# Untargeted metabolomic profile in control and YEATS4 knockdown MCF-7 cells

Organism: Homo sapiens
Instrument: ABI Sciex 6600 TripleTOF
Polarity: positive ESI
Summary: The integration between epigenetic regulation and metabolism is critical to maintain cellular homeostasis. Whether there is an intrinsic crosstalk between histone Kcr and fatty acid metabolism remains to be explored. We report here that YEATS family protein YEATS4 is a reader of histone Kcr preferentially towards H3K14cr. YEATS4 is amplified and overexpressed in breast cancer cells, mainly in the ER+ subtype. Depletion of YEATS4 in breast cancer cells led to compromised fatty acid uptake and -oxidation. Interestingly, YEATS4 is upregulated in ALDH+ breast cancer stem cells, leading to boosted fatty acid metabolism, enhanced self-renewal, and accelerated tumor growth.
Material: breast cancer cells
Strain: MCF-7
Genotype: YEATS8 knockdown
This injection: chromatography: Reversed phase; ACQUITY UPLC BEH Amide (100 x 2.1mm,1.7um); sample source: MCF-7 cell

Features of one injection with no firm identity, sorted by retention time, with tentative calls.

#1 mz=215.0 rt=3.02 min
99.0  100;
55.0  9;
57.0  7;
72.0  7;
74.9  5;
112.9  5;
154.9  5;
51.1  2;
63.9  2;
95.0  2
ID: Likely inorganic or metal-containing ion.

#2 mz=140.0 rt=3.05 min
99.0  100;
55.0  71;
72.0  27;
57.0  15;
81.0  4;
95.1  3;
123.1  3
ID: Likely inorganic or metal-containing ion.

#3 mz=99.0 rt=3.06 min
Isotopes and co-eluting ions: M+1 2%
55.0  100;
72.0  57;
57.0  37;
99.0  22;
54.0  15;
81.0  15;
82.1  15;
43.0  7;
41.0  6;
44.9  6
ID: Likely inorganic or metal-containing ion. A better scan would help confirm this.

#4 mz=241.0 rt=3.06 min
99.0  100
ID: Likely inorganic or metal-containing ion.

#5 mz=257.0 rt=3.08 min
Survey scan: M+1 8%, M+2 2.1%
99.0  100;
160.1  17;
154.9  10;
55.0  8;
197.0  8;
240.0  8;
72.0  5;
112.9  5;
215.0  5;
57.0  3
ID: Likely inorganic or metal-containing ion.

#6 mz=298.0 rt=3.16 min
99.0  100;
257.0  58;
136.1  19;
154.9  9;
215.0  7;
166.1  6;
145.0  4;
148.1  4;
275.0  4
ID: Likely inorganic or metal-containing ion. The spectrum may be mixed.

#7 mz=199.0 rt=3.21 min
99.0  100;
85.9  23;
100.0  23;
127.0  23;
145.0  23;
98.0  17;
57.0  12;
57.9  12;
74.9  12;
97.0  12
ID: Likely inorganic or metal-containing ion. A better scan would help confirm this.

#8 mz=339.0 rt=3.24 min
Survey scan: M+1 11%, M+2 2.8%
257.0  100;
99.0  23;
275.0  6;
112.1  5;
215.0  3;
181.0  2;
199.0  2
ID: Likely inorganic or metal-containing ion.

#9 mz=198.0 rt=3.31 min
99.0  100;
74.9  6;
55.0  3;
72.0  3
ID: Likely inorganic or metal-containing ion. A better scan would help confirm this.

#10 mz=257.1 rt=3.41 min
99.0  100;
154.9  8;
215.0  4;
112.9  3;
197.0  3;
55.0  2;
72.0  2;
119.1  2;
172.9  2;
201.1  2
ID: Likely inorganic or metal-containing ion. The spectrum may be mixed.

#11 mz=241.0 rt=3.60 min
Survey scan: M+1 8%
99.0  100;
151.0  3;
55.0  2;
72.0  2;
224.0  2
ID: Likely inorganic or metal-containing ion.

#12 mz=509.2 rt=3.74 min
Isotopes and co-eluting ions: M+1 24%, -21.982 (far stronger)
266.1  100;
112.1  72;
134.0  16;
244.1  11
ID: Best ion formula, uncertain: C16H26N10NaO8+.

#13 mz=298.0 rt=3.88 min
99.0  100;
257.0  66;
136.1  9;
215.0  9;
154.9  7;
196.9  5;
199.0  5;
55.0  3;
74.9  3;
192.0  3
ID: Likely inorganic or metal-containing ion.

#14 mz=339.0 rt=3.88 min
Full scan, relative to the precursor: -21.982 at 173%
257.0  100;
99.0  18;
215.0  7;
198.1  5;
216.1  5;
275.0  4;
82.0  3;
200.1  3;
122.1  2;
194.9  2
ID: Likely inorganic or metal-containing ion.

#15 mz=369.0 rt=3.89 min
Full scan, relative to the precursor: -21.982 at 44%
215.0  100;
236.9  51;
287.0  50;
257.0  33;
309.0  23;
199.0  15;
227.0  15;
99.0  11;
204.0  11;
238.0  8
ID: Likely inorganic or metal-containing ion.

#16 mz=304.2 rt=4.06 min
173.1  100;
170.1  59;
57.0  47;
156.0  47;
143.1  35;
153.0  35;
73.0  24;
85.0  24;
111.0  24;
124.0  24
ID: Best ion formula, uncertain: C14H26NO6+. The call may need more than this one scan.

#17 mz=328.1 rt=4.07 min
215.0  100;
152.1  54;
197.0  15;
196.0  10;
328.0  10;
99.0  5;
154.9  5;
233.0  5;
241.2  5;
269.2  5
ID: Likely inorganic or metal-containing ion.

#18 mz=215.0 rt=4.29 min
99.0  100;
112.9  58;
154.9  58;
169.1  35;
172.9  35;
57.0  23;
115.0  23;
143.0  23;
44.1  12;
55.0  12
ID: Likely inorganic or metal-containing ion. A better scan would help confirm this.

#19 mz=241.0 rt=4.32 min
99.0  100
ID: Likely inorganic or metal-containing ion.

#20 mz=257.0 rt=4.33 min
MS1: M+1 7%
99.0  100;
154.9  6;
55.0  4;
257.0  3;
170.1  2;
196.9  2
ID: Likely inorganic or metal-containing ion.

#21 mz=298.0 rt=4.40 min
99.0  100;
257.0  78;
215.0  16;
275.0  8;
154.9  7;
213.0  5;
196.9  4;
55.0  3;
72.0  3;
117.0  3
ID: Likely inorganic or metal-containing ion.

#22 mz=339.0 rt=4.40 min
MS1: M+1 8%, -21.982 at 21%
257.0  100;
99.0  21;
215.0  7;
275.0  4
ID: Likely inorganic or metal-containing ion.

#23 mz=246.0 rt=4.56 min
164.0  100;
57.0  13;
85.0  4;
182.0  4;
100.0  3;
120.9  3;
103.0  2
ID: Likely inorganic or metal-containing ion.

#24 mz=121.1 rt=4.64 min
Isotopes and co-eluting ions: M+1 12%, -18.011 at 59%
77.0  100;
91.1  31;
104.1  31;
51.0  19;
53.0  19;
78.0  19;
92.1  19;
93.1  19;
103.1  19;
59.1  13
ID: Best ion formula, uncertain: C5H13OS+.

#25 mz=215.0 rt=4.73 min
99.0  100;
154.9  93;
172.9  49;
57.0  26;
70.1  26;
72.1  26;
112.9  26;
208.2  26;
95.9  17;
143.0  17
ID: Likely inorganic or metal-containing ion. A better scan would help confirm this.

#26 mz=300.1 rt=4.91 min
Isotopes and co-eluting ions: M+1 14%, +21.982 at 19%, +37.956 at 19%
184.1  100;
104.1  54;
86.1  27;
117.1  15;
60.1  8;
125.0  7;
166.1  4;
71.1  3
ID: Best ion formula, uncertain: C9H23N3O6P+.

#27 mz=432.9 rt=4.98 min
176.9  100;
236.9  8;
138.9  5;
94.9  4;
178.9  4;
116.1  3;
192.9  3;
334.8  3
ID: Likely inorganic or metal-containing ion.

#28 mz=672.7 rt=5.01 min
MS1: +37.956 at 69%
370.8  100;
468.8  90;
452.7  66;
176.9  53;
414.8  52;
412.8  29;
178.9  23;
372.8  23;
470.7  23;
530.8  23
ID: Likely inorganic or metal-containing ion. A better scan would help confirm this.

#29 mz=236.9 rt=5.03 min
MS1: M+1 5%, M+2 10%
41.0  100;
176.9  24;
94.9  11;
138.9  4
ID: Likely inorganic or metal-containing ion.

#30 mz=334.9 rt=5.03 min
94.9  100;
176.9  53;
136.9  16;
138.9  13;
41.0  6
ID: Likely inorganic or metal-containing ion.

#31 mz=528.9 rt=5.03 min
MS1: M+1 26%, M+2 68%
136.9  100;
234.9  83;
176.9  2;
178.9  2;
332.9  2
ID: Likely inorganic or metal-containing ion.

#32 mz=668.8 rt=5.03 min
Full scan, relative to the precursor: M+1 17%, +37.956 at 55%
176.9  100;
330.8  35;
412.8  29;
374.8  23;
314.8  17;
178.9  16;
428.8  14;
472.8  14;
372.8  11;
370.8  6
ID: Likely inorganic or metal-containing ion. A better scan would help confirm this.

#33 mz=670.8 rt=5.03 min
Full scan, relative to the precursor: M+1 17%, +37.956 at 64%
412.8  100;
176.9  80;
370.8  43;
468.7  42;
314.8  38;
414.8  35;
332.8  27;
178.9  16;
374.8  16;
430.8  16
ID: Likely inorganic or metal-containing ion. A better scan would help confirm this.

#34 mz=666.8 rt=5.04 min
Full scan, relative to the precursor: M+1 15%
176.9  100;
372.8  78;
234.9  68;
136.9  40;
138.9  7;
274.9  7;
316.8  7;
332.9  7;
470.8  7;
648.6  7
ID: Likely inorganic or metal-containing ion. A better scan would help confirm this.
